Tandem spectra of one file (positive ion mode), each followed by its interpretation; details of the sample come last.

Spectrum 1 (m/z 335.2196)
• 79.0552 — 2 C6H7+
• 81.0701 — 7 C6H9+
• 83.0857 — 2 C6H11+
• 91.0550 — 1 C7H7+
• 93.0708 — 2 C7H9+
• 95.0855 — 6 C7H11+
• 97.1022 — 1 C7H13+
• 102.0925 — 1
• 105.0707 — 1 C8H9+
• 107.0867 — 2
• 109.1013 — 3 C8H13+
• 119.0867 — 2
• 121.1012 — 2 C9H13+
• 123.1170 — 3 C9H15+
• 133.1027 — 1
• 135.1180 — 1
• 147.1186 — 1
• 149.1337 — 1
• 193.1413 — 1
• 202.1102 — 1
• 335.2192 — 100 C18H32NaO4+ (precursor)
Best ion formula, uncertain: C18H32NaO4+. Estimated probability 0.65. Elutes at 5.0 min.

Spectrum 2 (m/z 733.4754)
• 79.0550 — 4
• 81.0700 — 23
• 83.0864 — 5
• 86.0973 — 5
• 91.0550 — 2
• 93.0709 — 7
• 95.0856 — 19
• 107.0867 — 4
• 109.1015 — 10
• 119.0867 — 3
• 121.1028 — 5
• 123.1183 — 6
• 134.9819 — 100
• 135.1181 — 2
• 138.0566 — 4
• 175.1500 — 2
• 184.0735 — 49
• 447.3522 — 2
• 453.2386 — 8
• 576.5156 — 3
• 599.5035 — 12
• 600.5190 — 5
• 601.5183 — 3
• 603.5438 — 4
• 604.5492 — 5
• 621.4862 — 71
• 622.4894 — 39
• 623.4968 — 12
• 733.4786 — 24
By mass alone: 109.1015 C8H13+, 95.0856 C7H11+, 93.0709 C7H9+, 86.0973 C5H12N+, 81.0700 C6H9+. Formula: undetermined. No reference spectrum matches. Elutes at 5.0 min.

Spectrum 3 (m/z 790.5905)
• 87.0449 — 3
• 99.0807 — 5 C6H11O+
• 101.0962 — 4 C6H13O+
• 115.0755 — 14 C6H11O2+
• 117.0911 — 100 C6H13O2+
• 118.0943 — 7
• 175.1331 — 37 C9H19O3+
• 176.1367 — 4
• 184.0734 — 9
• 198.9764 — 2
• 233.1748 — 12 C12H25O4+
• 234.1817 — 2
• 291.2208 — 3
• 447.3479 — 11
• 448.3587 — 4
Likely CC(O)COC(C)COC(C)COC(C)COC(C)COC(C)COC(C)COC(C)COC(C)COC(C)COC(C)COC(C)COC(C)CO (C39H80O14, [M+NH4]+). Likely class: Organooxygen compounds. Estimated probability 0.75. Elutes at 5.1 min.
Candidates for C39H80O14 [M+NH4]+, with the chance of each: 75% CC(O)COC(C)COC(C)COC(C)COC(C)COC(C)COC(C)COC(C)COC(C)COC(C)COC(C)COC(C)COC(C)CO; 25% not listed

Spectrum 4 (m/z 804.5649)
• 81.0708 — 5 C6H9+
• 86.0966 — 10
• 95.0855 — 4
• 103.0754 — 14 C5H11O2+
• 115.0766 — 2
• 117.0910 — 10 C6H13O2+
• 131.0704 — 100 C6H11O3+
• 132.0736 — 7
• 146.9818 — 28
• 175.1329 — 4
• 184.0758 — 3
• 189.1125 — 7 C9H17O4+
• 247.1578 — 3
• 314.2738 — 2
• 447.3476 — 5
• 448.3586 — 2
• 621.4874 — 7
• 622.4892 — 4 C33H68NO9+
• 623.4996 — 6
• 745.4807 — 4
• 746.4969 — 3
• 747.4869 — 4
C39H82NO15+; most likely C39H78O15 as [M+NH4]+. No structure assigned. A better scan would help confirm this. Estimated probability 0.71. Elutes at 5.1 min.

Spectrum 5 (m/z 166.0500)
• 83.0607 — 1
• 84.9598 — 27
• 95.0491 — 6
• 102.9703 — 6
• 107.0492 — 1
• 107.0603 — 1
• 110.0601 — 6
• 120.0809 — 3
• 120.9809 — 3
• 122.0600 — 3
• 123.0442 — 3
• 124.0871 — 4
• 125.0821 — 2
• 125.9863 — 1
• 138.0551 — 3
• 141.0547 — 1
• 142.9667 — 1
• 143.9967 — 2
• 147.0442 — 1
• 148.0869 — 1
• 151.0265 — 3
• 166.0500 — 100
Reads as calcium adduct ion (CaC2H12N3O3+). Estimated probability 0.59. Elutes at 5.1 min.

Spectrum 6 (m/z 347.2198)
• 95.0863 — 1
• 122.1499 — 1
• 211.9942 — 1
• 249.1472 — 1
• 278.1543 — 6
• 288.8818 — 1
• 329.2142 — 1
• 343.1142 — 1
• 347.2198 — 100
Ion formula C19H32NaO4+; adduct and structure open. A better scan would help confirm this. Elutes at 5.1 min.

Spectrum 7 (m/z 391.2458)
• 98.9849 — 2
• 149.0235 — 100 C8H5O3+
• 150.0268 — 10
• 155.0128 — 4
• 167.0339 — 9 C8H7O4+
• 219.1025 — 2
• 373.2406 — 2
• 391.2457 — 82 C21H36NaO5+ (precursor)
Best ion formula, uncertain: C21H36NaO5+. Estimated probability 0.72. Elutes at 5.1 min.

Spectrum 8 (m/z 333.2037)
• 75.0586 — 1
• 81.0703 — 2 C6H9+
• 91.0543 — 13 C7H7+
• 109.1024 — 2
• 123.0814 — 1 C8H11O+
• 173.1358 — 1
• 205.1307 — 1
• 235.9317 — 1
• 240.2719 — 6
• 333.2037 — 100 C18H30NaO4+ (precursor)
C18H30NaO4+; most likely C18H30O4 as [M+Na]+. No structure assigned. Estimated probability 0.88. Elutes at 5.2 min.

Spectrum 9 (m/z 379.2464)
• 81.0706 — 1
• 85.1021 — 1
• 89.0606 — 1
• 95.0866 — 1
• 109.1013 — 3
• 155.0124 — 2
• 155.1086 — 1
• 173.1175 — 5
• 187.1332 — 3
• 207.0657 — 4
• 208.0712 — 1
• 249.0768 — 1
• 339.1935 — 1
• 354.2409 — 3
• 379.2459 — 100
Ion formula C20H36NaO5+; adduct and structure open. Another ion of the same compound would help confirm this. Elutes at 5.2 min.

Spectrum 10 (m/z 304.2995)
• 91.0543 — 50 C7H7+
• 92.0576 — 4
• 212.2374 — 28 C14H30N+ (loss of C7H8)
• 213.2408 — 5
• 304.2994 — 100 C21H38N+ (precursor)
[M]+ of C21H38N; a weak lead is Benzododecinium, CCCCCCCCCCCC[N+](C)(C)Cc1ccccc1 or something close to it. Likely class: Benzene and substituted derivatives. Estimated probability 0.67. Elutes at 5.2 min.
Candidates for C21H38N [M]+, with the chance of each: 67% Benzododecinium, CCCCCCCCCCCC[N+](C)(C)Cc1ccccc1; 33% not listed

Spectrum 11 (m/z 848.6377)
• 81.0702 — 11 C6H9+
• 83.0865 — 5 C6H11+
• 86.0966 — 14
• 87.0448 — 3
• 93.0709 — 2
• 95.0856 — 11 C7H11+
• 97.0659 — 4 C6H9O+
• 99.0815 — 8 C6H11O+
• 101.0972 — 5 C6H13O+
• 109.1023 — 5
• 115.0755 — 16 C6H11O2+
• 117.0911 — 100 C6H13O2+
• 118.0956 — 7
• 121.1020 — 3
• 146.9819 — 29
• 175.1332 — 40 C9H19O3+
• 176.1380 — 2
• 184.0734 — 9
• 233.1751 — 13 C12H25O4+
• 447.3472 — 11 C28H47O4+
• 448.3571 — 2
• 573.4875 — 26
• 575.5110 — 3
• 597.4976 — 7
• 598.4996 — 5
• 721.4908 — 7
• 722.4926 — 4
• 780.5532 — 14
• 781.5577 — 8
Best ion formula, uncertain: C42H90NO15+. Another ion of the same compound would help confirm this. Estimated probability 0.71. Elutes at 5.2 min.

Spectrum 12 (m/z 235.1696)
• 123.0440 — 2 C7H7O2+
• 150.0552 — 1
• 177.0573 — 2
• 178.0526 — 3
• 179.1068 — 24 C11H15O2+ (loss of C4H8)
• 180.1102 — 4
• 196.0606 — 3
• 235.1695 — 100 C15H23O2+ (precursor)
Ion formula C15H23O2+; adduct and structure open. A better scan would help confirm this. Estimated probability 0.95. Elutes at 5.2 min.

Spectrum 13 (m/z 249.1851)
• 81.0701 — 2
• 124.0871 — 1
• 125.0903 — 1
• 133.0654 — 2
• 137.0599 — 12 C8H9O2+
• 193.1225 — 64 C12H17O2+ (loss of C4H8)
• 194.1257 — 10
• 249.1850 — 100 C16H25O2+ (precursor)
Likely 3',5'-Bis(tert-butyl)-4'-hydroxyacetophenone, CC(=O)c1cc(C(C)(C)C)c(O)c(C(C)(C)C)c1 (C16H24O2, [M+H]+). Estimated probability 0.86. Elutes at 5.2 min.
Candidates for C16H24O2 [M+H]+, with the chance of each: 86% 3',5'-Bis(tert-butyl)-4'-hydroxyacetophenone, CC(=O)c1cc(C(C)(C)C)c(O)c(C(C)(C)C)c1; 4% 1-(3,5-dibutyl-4-hydroxyphenyl)ethanone, CCCCc1cc(C(C)=O)cc(CCCC)c1O; 10% not listed

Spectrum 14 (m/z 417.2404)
• 79.0551 — 5 C6H7+
• 81.0701 — 42 C6H9+
• 83.0863 — 12 C6H11+
• 91.0548 — 7 C7H7+
• 93.0709 — 10 C7H9+
• 95.0856 — 41 C7H11+
• 97.0652 — 3
• 98.9843 — 38 H4O4P+
• 105.0707 — 7 C8H9+
• 107.0869 — 14
• 109.1014 — 25 C8H13+
• 119.0858 — 14 C9H11+
• 120.0900 — 5
• 121.1013 — 15 C9H13+
• 123.1183 — 11
• 133.1030 — 10
• 135.1180 — 9
• 137.1338 — 5
• 147.1182 — 9
• 149.1341 — 8
• 151.1497 — 5
• 155.0105 — 100 C3H8O5P+
• 156.0162 — 3
• 161.1335 — 4
• 163.1503 — 11
• 175.1500 — 4
• 184.0754 — 4
• 245.2257 — 15 C18H29+
• 246.2323 — 3
• 263.2371 — 28 C18H31O+
• 264.2430 — 7
• 335.1709 — 4
• 337.2104 — 3
• 349.2413 — 10
• 376.2539 — 15
• 377.2523 — 4
Best ion formula, uncertain: C21H38O6P+. Estimated probability 0.64. Elutes at 5.2 min.
Candidates for C21H37O6P [M+H]+, with the chance of each: 43% CPA(18:2(9Z,12Z)/0:0), CCCCCC=CCC=CCCCCCCCC(=O)OCC1COP(=O)(O)O1; 57% not listed

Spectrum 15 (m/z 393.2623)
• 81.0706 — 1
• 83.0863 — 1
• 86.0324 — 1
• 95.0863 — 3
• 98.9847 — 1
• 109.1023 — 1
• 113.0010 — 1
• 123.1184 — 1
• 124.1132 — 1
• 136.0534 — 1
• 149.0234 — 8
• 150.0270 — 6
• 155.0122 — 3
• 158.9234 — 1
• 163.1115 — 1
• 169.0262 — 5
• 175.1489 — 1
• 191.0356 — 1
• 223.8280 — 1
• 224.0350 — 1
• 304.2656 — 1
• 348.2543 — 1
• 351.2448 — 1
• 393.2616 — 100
By mass alone: 124.1132 C8H14N+, 95.0863 C7H11+, 83.0863 C6H11+, 81.0706 C6H9+. Formula: undetermined. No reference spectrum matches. Elutes at 5.2 min.

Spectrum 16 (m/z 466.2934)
• 79.0544 — 3
• 81.0701 — 17 C6H9+
• 83.0857 — 7 C6H11+
• 91.0543 — 2
• 93.0700 — 6 C7H9+
• 95.0856 — 16 C7H11+
• 97.1013 — 4 C7H13+
• 105.0700 — 3
• 107.0856 — 4 C8H11+
• 109.1013 — 9 C8H13+
• 112.9999 — 19 CH6O4P+
• 119.0857 — 3
• 121.1013 — 5 C9H13+
• 123.1169 — 4 C9H15+
• 133.1013 — 3
• 135.1169 — 3
• 147.1170 — 3
• 161.1326 — 2
• 169.0262 — 33 C4H10O5P+
• 187.0368 — 3
• 245.2260 — 3
• 263.2369 — 5 C18H31O+
• 337.2736 — 100 C21H37O3+
• 338.2770 — 28
• 339.2805 — 3
• 447.3465 — 2
[M+NH4]+ of C22H41O7P; a weak lead is CCCCCC=CCC=CCCCCCCCC(=O)OCC(O)COP(=O)(O)OC or something close to it. Estimated probability 0.52. Elutes at 5.2 min.
Candidates for C22H41O7P [M+NH4]+, with the chance of each: 52% CCCCCC=CCC=CCCCCCCCC(=O)OCC(O)COP(=O)(O)OC; 4% CCCCCC=CCC=CCCCCCCCC(=O)OC(CO)COP(=O)(O)OC (in silico); 44% not listed

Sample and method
Sample origin: Zea mays
Instrument: Q-Exactive
Study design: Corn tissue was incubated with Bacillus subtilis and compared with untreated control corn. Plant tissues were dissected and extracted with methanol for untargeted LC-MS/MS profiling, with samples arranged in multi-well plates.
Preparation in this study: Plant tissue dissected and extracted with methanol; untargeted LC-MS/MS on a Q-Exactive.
Extract: methanol
Treatment: untreated control
Material: corn plant tissue
Study: Corn-Bacillus Interaction V
